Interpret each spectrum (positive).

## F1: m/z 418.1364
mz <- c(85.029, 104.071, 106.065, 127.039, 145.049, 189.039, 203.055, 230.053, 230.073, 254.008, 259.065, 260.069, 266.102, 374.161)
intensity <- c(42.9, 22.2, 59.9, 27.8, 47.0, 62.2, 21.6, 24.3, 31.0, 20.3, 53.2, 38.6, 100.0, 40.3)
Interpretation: Fragments with one fitting formula: 145.049 C6H9O4+, 127.039 C6H7O3+, 106.065 C7H8N+. No formula scored well. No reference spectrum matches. Observed at 115 s.

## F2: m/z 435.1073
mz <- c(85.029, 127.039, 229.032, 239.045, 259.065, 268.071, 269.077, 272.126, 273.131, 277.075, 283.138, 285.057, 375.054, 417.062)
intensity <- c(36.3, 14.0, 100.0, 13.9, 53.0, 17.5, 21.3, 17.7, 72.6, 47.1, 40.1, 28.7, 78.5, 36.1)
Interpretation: Fragments with one fitting formula: 127.039 C6H7O3+, 85.029 C4H5O2+. No formula scored well. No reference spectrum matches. Observed at 116 s.

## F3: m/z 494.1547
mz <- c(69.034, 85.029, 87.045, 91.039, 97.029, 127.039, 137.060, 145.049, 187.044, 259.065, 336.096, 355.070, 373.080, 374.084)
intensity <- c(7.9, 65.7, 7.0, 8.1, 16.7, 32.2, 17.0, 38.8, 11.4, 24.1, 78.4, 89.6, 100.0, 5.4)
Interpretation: Fragments with one fitting formula: 145.049 C6H9O4+, 127.039 C6H7O3+, 97.029 C5H5O2+, 91.039 C3H7O3+, 87.045 C4H7O2+. No formula scored well. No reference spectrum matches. Observed at 117 s.

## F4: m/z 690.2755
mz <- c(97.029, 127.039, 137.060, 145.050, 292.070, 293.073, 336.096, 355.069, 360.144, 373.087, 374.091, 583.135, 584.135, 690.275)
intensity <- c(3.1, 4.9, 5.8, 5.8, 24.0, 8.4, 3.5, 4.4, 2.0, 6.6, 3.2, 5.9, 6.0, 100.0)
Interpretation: Fragments with one fitting formula: 145.050 C6H9O4+, 127.039 C6H7O3+, 97.029 C5H5O2+. No formula scored well. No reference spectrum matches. Observed at 118 s.

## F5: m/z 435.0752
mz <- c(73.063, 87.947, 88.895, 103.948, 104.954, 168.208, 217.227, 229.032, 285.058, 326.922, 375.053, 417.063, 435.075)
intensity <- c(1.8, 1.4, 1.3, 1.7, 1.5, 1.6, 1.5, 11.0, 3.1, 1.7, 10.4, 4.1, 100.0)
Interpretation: Best ion formula, uncertain: C14H20NaO14+. Observed at 137 s.
Annotated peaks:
  m/z 435.075 C14H20NaO14+ (precursor)
  m/z 417.063 C14H18NaO13+ (H2O lost)
  m/z 375.053 C12H16NaO12+ (C2H4O2 lost)
  m/z 285.058 C10H14NaO8+
  m/z 229.032 C7H10NaO7+

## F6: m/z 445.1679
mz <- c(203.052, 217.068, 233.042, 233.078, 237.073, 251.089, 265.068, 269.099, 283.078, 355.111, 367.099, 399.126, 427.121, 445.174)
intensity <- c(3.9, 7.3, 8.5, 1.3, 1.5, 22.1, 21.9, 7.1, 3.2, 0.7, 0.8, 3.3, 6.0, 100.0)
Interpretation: Mass differences fit C2H6O to 399.126. No formula scored well. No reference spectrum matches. Observed at 151 s.

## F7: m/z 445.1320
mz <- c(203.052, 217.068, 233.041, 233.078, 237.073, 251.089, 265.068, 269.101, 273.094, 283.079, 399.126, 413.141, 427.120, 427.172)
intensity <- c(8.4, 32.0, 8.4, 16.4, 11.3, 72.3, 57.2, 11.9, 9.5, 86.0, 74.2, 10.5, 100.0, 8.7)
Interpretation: Mass differences fit H2O to 427.120, CH2O2 to 399.126, C6H10O5 to 283.079, C6H12O6 to 265.068. Formula candidates: C17H26NaO12+ (score 0.75, explains 73%). The first would be C17H26O12 as [M+Na]+. Under C17H26NaO12+: main product ions: 427.120 C17H24NaO11+, 399.126 C16H24NaO10+, 283.079 C11H16NaO7+, 273.094 C10H18NaO7+, 269.101 C13H17O6+, 265.068 C11H14NaO6+, 251.089 C11H16NaO5+, 237.073 C10H14NaO5+, 233.078 C11H14NaO4+, 217.068 C7H14NaO6+, 203.052 C6H12NaO6+. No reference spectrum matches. Observed at 191 s.

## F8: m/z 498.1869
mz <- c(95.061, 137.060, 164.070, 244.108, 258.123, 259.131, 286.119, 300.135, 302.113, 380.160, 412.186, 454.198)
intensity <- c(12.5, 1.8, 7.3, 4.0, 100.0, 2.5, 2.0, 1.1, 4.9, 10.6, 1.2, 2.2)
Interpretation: Best ion formula, uncertain: C25H28N3O8+. Another ion of the same compound would help confirm this. Observed at 243 s.
Annotated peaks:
  m/z 380.160 C21H22N3O4+
  m/z 302.113 C15H16N3O4+
  m/z 258.123 C14H16N3O2+
  m/z 164.070 C9H10NO2+
  m/z 95.061 C5H7N2+

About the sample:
Organism: Olea europaea
MS platform: Orbitrap Fusion
Material: leaf
Setting: botanical garden, adult live plants
Data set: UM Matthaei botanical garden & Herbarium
Tags: Plant peptides
Repository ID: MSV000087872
